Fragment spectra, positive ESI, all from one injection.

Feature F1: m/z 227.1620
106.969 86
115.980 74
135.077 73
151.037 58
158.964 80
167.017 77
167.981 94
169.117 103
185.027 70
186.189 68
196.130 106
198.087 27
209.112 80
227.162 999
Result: Ion formula probably C11H24NaO3+. Another ion of the same compound would help confirm this. Elutes at 312 s.

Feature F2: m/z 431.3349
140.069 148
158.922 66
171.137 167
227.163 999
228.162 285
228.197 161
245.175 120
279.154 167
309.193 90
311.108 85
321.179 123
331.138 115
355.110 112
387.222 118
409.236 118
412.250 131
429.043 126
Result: Ion formula probably C22H48NaO6+. Another ion of the same compound would help confirm this. Some main peaks are unassigned, so the spectrum may be mixed. Elutes at 314 s.

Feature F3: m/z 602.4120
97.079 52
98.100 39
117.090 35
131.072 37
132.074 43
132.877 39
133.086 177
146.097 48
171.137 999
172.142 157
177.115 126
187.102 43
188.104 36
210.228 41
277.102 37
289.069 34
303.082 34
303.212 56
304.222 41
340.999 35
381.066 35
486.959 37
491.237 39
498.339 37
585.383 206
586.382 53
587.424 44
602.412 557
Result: Ion formula probably C28H60NO12+. Confidence 0.52. Elutes at 310 s.
Peak assignments: 133.086 = C6H13O3+ | 146.097 = C10H12N+ | 171.137 = C10H19O2+ | 303.212 = C23H27+ | 585.383 = C28H57O12+ loss of NH3 | 586.382 = C27H56NO12+ loss of CH4 | 602.412 = C28H60NO12+ (precursor)

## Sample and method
Study organism: Homo sapiens
MS platform: maXis
Preparation in this study: Products extracted in 50:50 ethanol/water, dried, resuspended with internal standards (fluconazole, amitriptyline); UPLC C18 column, maXis Q-TOF, positive ESI, data-dependent MS/MS, m/z 80-2000.
Study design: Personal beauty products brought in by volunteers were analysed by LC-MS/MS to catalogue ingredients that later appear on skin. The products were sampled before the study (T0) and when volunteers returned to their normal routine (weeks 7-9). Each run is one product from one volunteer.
Method: UPLC-Q-TOF maXis positive mode
Material: personal beauty product
Title: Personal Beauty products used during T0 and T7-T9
